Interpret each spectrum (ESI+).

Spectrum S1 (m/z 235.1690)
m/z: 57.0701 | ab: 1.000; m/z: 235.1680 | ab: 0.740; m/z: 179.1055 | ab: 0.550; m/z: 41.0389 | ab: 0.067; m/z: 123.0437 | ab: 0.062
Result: Likely 3,5-Ditert-butyl-4-hydroxybenzaldehyde, CC(C)(C)c1cc(C=O)cc(C(C)(C)C)c1O (C15H22O2, [M+H]+). Confidence 0.88.
Peak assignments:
  41.0389: C3H5+
  57.0701: C4H9+ (piece *C(C)(C)C)
  123.0437: C7H7O2+
  179.1055: C11H15O2+ (piece *c1cc(C=O)cc(C(C)(C)C)c1O)
  235.1680: C15H23O2+ precursor
Chance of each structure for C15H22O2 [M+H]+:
  3,5-Ditert-butyl-4-hydroxybenzaldehyde, CC(C)(C)c1cc(C=O)cc(C(C)(C)C)c1O, p=88%
  3,5-Di-tert-butylsalicylaldehyde, CC(C)(C)c1cc(C=O)c(O)c(C(C)(C)C)c1, p=6%
  something else, p=6%

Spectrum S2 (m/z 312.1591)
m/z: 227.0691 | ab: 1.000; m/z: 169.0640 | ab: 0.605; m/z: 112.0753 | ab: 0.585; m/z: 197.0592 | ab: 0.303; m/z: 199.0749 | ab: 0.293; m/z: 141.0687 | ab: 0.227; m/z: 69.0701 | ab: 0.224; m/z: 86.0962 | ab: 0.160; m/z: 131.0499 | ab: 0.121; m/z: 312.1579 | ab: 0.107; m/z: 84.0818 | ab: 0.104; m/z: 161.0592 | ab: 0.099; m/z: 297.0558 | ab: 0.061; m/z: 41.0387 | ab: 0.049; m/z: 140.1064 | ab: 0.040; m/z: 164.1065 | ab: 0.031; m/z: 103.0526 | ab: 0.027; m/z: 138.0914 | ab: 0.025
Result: Likely Piperettine, O=C(C=CC=CC=Cc1ccc2c(c1)OCO2)N1CCCCC1 (C19H21NO3, [M+H]+). Likely class: Benzodioxoles. Confidence 0.71.
Peak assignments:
  41.0387: C3H5+
  69.0701: C5H9+
  86.0962: C5H12N+ (piece *N1CCCCC1)
  112.0753: C6H10NO+ (piece *C(=O)N1CCCCC1)
  141.0687: C11H9+
  161.0592: C10H9O2+
  169.0640: C12H9O+
  197.0592: C13H9O2+
  199.0749: C13H11O2+ (piece *C=CC=CC=Cc1ccc2c(c1)OCO2)
  227.0691: C14H11O3+ (piece *C(=O)C=CC=CC=Cc1ccc2c(c1)OCO2)
  312.1579: C19H22NO3+ precursor
Chance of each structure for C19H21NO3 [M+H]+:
  Piperettine, O=C(C=CC=CC=Cc1ccc2c(c1)OCO2)N1CCCCC1, p=71%
  something else, p=29%

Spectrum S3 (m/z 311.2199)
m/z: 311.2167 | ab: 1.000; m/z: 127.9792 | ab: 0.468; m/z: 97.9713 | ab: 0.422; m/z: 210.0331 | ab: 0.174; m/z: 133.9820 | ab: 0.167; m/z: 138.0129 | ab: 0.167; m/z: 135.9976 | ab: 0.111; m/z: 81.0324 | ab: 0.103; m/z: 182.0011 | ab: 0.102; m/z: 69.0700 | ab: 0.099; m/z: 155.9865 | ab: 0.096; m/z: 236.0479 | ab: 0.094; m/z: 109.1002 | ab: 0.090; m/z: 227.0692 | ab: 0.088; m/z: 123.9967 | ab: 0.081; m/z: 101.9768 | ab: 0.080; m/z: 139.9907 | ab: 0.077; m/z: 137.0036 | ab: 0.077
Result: Fragments with one fitting formula: 109.1002 C8H13+, 69.0700 C5H9+. No formula scored well. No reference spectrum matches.

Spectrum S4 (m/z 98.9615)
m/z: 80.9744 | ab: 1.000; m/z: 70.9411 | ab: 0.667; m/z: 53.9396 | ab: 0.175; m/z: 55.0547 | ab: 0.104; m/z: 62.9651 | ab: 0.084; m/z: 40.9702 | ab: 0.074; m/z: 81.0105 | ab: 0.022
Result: Likely inorganic or metal-containing ion. Confidence 0.80.

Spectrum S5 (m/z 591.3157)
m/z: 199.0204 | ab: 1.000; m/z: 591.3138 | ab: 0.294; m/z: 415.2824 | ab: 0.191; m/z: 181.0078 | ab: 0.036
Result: [M+Na]+ of C30H48O10; a weak lead is chenodeoxycholoyl-24-O-(beta-glucuronate), CC(CCC(=O)OC1OC(C(=O)O)C(O)C(O)C1O)C1CCC2C3C(O)CC4CC(O)CCC4(C)C3CCC12C or something close to it. Likely class: Steroids and steroid derivatives. Confidence 0.51.
Peak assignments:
  199.0204: C6H8NaO6+
  591.3138: C30H48NaO10+ precursor
Chance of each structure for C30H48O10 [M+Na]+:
  chenodeoxycholoyl-24-O-(beta-glucuronate), CC(CCC(=O)OC1OC(C(=O)O)C(O)C(O)C1O)C1CCC2C3C(O)CC4CC(O)CCC4(C)C3CCC12C, p=24%
  CC(CCC(=O)O)C1CCC2C3C(O)CC4CC(OC5OC(C(=O)O)C(O)C(O)C5O)CCC4(C)C3CCC12C, p=7%
  hyodeoxycholoyl-24-O-(beta-glucuronate), CC(CCC(=O)OC1OC(C(=O)O)C(O)C(O)C1O)C1CCC2C3CC(O)C4CC(O)CCC4(C)C3CCC12C, p=6%
  hyodeoxycholate 6-O-(beta-glucuronate), CC(CCC(=O)O)C1CCC2C3CC(OC4OC(C(=O)O)C(O)C(O)C4O)C4CC(O)CCC4(C)C3CCC12C, p=5%
  something else, p=58%

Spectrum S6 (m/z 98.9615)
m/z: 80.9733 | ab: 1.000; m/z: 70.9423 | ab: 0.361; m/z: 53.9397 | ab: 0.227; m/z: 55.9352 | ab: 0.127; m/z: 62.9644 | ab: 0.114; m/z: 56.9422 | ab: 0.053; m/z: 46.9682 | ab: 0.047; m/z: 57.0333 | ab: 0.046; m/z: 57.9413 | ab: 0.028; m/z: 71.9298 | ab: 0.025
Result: Likely inorganic or metal-containing ion. Confidence 0.80.

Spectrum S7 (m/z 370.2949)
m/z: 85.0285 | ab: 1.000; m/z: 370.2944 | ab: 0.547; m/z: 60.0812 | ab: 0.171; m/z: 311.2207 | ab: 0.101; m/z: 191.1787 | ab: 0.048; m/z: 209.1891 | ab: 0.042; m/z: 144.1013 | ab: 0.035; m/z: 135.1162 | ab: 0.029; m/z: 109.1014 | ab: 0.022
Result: Ion C21H40NO4+, likely [M]+ of C21H40NO4; structure open. Likely class: Fatty Acyls. Confidence 0.89.
Peak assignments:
  60.0812: C3H10N+
  85.0285: C4H5O2+
  191.1787: C14H23+
  209.1891: C14H25O+
  311.2207: C18H31O4+ (C3H9N lost)
  370.2944: C21H40NO4+ precursor

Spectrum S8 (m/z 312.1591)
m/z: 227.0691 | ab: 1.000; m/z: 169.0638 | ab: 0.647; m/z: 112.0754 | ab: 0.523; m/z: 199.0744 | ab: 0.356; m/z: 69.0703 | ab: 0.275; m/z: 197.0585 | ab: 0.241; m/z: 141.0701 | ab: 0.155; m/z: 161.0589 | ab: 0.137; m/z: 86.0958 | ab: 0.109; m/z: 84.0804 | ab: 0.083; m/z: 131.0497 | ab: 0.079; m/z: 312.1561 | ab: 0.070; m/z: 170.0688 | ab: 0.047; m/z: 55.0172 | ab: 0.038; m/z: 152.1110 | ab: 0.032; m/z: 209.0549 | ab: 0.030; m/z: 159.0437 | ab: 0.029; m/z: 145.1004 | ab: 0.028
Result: Likely Piperettine, O=C(C=CC=CC=Cc1ccc2c(c1)OCO2)N1CCCCC1 (C19H21NO3, [M+H]+). Likely class: Benzodioxoles. Confidence 0.71.
Peak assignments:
  69.0703: C5H9+
  84.0804: C5H10N+ tetrahydropyridinium (piperidine type)
  86.0958: C5H12N+ (piece *N1CCCCC1)
  112.0754: C6H10NO+ (piece *C(=O)N1CCCCC1)
  131.0497: C9H7O+
  141.0701: C11H9+
  161.0589: C10H9O2+
  169.0638: C12H9O+
  197.0585: C13H9O2+
  199.0744: C13H11O2+ (piece *C=CC=CC=Cc1ccc2c(c1)OCO2)
  227.0691: C14H11O3+ (piece *C(=O)C=CC=CC=Cc1ccc2c(c1)OCO2)
  312.1561: C19H22NO3+ precursor
Chance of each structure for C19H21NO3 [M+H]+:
  Piperettine, O=C(C=CC=CC=Cc1ccc2c(c1)OCO2)N1CCCCC1, p=71%
  something else, p=29%

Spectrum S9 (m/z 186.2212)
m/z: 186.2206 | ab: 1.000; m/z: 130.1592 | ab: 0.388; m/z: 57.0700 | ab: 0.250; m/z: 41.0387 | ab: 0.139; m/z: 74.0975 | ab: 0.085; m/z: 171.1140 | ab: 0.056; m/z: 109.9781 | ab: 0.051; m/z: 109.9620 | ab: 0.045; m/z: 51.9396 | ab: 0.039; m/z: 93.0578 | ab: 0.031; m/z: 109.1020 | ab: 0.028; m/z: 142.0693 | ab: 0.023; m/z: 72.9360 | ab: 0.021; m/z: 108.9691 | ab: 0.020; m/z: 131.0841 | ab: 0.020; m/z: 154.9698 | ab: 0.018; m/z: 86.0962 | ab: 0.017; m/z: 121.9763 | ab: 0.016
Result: Tentative composition C12H28N+. This spectrum alone may not be enough to confirm it. Confidence 0.84.
Peak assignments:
  41.0387: C3H5+
  57.0700: C4H9+
  86.0962: C5H12N+
  130.1592: C8H20N+ (C4H8 lost)
  186.2206: C12H28N+ precursor

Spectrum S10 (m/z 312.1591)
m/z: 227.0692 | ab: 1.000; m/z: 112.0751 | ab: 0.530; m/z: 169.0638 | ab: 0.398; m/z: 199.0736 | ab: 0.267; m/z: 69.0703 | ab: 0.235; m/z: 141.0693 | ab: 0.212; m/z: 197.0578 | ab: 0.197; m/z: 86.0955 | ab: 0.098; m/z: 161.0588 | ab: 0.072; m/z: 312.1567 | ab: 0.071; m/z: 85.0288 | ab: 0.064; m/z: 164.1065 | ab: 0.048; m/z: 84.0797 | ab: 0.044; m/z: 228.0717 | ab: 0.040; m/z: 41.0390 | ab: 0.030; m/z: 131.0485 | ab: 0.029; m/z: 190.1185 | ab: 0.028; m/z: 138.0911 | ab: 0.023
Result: Likely Piperettine, O=C(C=CC=CC=Cc1ccc2c(c1)OCO2)N1CCCCC1 (C19H21NO3, [M+H]+). Likely class: Benzodioxoles. Confidence 0.71.
Peak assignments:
  69.0703: C5H9+
  84.0797: C5H10N+ tetrahydropyridinium (piperidine type)
  85.0288: C4H5O2+
  86.0955: C5H12N+ (piece *N1CCCCC1)
  112.0751: C6H10NO+ (piece *C(=O)N1CCCCC1)
  141.0693: C11H9+
  161.0588: C10H9O2+
  164.1065: C10H14NO+ (piece *C=CC=CC(=O)N1CCCCC1)
  169.0638: C12H9O+
  227.0692: C14H11O3+ (piece *C(=O)C=CC=CC=Cc1ccc2c(c1)OCO2)
  312.1567: C19H22NO3+ precursor
Chance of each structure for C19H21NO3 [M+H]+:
  Piperettine, O=C(C=CC=CC=Cc1ccc2c(c1)OCO2)N1CCCCC1, p=71%
  something else, p=29%

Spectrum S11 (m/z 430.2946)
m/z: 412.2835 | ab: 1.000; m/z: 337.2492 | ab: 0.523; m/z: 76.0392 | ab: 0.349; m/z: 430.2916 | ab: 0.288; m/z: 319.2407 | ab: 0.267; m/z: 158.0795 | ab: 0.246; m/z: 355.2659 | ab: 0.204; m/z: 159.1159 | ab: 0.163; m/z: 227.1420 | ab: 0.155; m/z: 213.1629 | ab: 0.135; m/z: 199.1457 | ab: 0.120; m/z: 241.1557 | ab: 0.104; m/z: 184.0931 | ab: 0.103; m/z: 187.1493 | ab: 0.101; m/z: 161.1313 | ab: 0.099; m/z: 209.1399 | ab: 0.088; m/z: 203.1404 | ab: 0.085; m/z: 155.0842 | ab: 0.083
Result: Precursor loses H2O to 412.2835. Fragments with one fitting formula: 159.1159 C12H15+, 76.0392 C2H6NO2+. No formula scored well. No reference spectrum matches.

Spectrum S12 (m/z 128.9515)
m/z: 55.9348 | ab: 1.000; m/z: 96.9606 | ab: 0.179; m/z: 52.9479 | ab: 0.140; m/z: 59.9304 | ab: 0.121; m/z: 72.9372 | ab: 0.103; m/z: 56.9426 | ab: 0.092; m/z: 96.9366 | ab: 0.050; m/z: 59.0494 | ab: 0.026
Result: Likely inorganic or metal-containing ion. Confidence 0.80.

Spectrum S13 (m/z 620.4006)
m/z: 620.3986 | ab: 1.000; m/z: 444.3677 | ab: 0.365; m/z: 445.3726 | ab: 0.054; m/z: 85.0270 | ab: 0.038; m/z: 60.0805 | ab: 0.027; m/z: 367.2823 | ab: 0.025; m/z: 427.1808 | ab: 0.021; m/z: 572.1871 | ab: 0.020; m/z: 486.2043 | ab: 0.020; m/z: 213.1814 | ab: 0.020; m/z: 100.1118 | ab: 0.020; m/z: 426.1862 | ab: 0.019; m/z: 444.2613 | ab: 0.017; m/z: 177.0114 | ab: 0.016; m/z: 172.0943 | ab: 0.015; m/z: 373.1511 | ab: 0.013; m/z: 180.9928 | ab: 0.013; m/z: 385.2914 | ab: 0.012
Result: Precursor loses C6H8O6 to 444.3677. Fragments with one fitting formula: 100.1118 C6H14N+, 60.0805 C3H10N+. No formula scored well. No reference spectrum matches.

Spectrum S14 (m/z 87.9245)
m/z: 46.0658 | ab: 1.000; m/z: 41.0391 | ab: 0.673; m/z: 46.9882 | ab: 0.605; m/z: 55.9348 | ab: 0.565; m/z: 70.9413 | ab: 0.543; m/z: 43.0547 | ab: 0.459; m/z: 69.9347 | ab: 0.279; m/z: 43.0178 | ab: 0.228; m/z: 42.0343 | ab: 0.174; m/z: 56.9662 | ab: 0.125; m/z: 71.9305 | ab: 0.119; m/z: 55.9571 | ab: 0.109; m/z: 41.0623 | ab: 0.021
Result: No formula scored well. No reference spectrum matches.

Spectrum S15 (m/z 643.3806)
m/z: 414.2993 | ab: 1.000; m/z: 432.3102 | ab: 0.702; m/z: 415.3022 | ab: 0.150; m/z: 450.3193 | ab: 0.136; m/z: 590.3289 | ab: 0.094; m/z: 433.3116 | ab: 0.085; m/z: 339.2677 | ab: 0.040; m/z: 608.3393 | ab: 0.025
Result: [M+NH4]+ of C32H51NO11; a weak lead is Glycochenodeoxycholic acid 3-glucuronide, CC(CCC(=O)NCC(=O)O)C1CCC2C3C(O)CC4CC(OC5OC(C(=O)O)C(O)C(O)C5O)CCC4(C)C3CCC12C or something close to it. Likely class: Steroids and steroid derivatives. Confidence 0.50.
Peak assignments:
  339.2677: C24H35O+
  414.2993: C26H40NO3+
  432.3102: C26H42NO4+
  450.3193: C26H44NO5+
  590.3289: C32H48NO9+ (2 H2O + NH3 lost)
Chance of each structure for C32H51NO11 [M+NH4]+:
  Glycochenodeoxycholic acid 3-glucuronide, CC(CCC(=O)NCC(=O)O)C1CCC2C3C(O)CC4CC(OC5OC(C(=O)O)C(O)C(O)C5O)CCC4(C)C3CCC12C, p=50%
  CC(CCC(=O)NCC(=O)O)C1CCC2C3CCC4CC(OC5OC(C(=O)O)C(O)C(O)C5O)CCC4(C)C3CC(O)C12C (in silico), p=3%
  something else, p=47%

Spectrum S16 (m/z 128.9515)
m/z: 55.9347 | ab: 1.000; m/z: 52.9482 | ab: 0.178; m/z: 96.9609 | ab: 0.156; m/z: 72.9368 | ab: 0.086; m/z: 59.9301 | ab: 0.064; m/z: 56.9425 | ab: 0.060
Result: Likely inorganic or metal-containing ion. Confidence 0.80.

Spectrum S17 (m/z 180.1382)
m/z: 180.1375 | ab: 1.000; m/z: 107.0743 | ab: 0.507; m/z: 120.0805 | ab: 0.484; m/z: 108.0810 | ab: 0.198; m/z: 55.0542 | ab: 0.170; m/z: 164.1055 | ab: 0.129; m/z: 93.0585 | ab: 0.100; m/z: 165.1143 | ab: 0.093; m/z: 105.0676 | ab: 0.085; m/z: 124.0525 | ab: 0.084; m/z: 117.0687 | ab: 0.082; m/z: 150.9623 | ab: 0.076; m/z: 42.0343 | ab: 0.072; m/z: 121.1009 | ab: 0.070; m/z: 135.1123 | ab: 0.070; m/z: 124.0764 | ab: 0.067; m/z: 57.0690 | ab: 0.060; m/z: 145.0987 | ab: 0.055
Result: Tentative composition C11H18NO+. This spectrum alone may not be enough to confirm it. Confidence 0.84.
Peak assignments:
  42.0343: C2H4N+
  55.0542: C4H7+
  57.0690: C4H9+
  108.0810: C7H10N+ (C4H8O lost)
  117.0687: C9H9+ (C2H9NO lost)
  120.0805: C8H10N+ (C3H8O lost)
  121.1009: C9H13+ (C2H5NO lost)
  124.0764: C7H10NO+ (C4H8 lost)
  165.1143: C10H15NO+•
  180.1375: C11H18NO+ precursor

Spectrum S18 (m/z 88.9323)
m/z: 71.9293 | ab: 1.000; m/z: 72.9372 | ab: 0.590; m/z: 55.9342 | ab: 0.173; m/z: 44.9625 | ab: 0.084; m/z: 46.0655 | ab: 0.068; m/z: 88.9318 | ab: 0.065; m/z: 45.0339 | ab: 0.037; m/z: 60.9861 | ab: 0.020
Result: Likely inorganic or metal-containing ion. Confidence 0.80.

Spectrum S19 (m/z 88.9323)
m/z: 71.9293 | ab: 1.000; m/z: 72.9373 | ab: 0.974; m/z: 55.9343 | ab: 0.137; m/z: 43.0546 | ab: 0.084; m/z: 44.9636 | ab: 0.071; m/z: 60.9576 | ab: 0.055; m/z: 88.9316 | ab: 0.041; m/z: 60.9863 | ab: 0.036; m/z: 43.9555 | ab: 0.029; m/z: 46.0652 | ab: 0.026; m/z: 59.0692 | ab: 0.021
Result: Likely inorganic or metal-containing ion. Confidence 0.80.

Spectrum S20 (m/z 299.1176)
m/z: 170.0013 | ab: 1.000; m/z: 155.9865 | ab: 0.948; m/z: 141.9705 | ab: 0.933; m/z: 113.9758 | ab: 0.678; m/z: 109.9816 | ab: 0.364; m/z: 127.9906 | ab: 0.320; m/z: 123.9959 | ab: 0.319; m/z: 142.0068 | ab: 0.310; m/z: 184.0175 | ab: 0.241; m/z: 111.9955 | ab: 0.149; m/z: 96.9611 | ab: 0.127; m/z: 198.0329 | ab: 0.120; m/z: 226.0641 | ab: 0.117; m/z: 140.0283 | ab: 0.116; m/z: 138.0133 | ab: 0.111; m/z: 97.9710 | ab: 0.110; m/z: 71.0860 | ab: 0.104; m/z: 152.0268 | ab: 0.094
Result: Likely iron adduct ion: FeC13H25NO3+. Confidence 0.93.

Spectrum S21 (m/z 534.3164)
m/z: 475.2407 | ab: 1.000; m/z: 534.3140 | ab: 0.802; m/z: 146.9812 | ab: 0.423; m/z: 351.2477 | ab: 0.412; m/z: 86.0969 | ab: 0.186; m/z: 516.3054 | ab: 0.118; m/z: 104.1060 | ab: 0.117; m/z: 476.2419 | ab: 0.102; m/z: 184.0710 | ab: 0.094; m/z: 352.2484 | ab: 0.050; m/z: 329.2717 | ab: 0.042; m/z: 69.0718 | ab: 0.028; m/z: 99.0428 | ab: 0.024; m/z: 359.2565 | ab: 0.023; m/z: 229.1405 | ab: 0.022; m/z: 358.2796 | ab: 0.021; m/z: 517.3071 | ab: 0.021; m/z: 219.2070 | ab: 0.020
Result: A weak lead: LPC 16:0;O, C24H50NO8P, [M+Na]+. Confidence 0.92.
Peak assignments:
  86.0969: C5H12N+
  104.1060: C5H14NO+
  146.9812: C2H5NaO4P+
  475.2407: C21H41NaO8P+ (C3H9N lost)
  516.3054: C24H48NNaO7P+ (H2O lost)
  534.3140: C24H50NNaO8P+ precursor

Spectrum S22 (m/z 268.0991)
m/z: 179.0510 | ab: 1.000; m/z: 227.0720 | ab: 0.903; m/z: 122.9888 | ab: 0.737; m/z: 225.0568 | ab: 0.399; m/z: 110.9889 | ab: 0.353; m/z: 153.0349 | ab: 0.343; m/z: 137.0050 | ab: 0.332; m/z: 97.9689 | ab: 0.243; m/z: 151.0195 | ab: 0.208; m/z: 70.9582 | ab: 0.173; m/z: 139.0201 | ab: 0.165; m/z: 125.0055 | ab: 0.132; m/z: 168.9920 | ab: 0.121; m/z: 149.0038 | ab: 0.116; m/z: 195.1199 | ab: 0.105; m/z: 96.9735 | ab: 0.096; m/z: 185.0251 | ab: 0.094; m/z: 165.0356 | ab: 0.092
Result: Likely iron adduct ion: FeC12H22NO2+. Confidence 0.95.

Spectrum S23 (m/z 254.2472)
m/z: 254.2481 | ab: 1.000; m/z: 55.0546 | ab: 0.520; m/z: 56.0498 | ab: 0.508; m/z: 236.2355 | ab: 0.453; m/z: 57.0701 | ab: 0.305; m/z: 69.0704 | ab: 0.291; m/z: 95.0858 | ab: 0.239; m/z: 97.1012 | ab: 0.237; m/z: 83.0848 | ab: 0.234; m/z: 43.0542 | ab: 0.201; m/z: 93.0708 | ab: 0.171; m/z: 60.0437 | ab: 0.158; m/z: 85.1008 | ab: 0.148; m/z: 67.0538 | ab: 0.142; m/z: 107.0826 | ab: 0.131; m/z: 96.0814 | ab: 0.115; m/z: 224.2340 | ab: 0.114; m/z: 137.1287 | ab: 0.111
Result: Ion C16H32NO+, likely [M+H]+ of C16H31NO; structure open. Confidence 0.79.
Peak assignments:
  43.0542: C3H7+
  55.0546: C4H7+
  56.0498: C3H6N+
  57.0701: C4H9+
  60.0437: C2H6NO+
  67.0538: C5H7+
  69.0704: C5H9+
  83.0848: C6H11+
  85.1008: C6H13+
  95.0858: C7H11+
  96.0814: C6H10N+
  97.1012: C7H13+
  236.2355: C16H30N+ (H2O lost)
  254.2481: C16H32NO+ precursor

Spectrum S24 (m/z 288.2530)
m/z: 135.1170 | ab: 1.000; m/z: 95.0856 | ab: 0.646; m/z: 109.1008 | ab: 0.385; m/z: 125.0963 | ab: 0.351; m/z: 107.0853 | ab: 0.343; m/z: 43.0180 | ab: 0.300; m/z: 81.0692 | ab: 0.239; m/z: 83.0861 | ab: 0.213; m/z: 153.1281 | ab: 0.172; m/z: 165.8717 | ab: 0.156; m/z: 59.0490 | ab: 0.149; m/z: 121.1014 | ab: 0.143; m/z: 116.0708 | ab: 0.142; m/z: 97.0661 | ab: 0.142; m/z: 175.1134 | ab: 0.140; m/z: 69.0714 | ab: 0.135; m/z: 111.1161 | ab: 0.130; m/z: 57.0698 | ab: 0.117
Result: Ion C16H34NO3+, likely [M+NH4]+ of C16H30O3; structure open. Confidence 0.85.
Peak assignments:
  43.0180: C2H3O+
  57.0698: C4H9+
  59.0490: C3H7O+
  81.0692: C6H9+
  83.0861: C6H11+
  95.0856: C7H11+
  107.0853: C8H11+
  109.1008: C8H13+
  111.1161: C8H15+
  121.1014: C9H13+
  125.0963: C8H13O+
  135.1170: C10H15+
Chance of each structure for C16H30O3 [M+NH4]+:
  7-(2-hydroxyethoxy)-2,4,7,9-tetramethyldec-5-yn-4-ol, CC(C)CC(C)(O)C#CC(C)(CC(C)C)OCCO, p=17%
  something else, p=83%

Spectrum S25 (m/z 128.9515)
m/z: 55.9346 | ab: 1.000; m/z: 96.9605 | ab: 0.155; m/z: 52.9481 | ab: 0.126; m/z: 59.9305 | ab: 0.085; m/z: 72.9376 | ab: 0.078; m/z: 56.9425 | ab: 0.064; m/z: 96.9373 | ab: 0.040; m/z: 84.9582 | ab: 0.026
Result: Likely inorganic or metal-containing ion. Confidence 0.80.

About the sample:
Organism or sample type: Homo sapiens
MS platform: 6545 Q-TOF LC/MS
Title: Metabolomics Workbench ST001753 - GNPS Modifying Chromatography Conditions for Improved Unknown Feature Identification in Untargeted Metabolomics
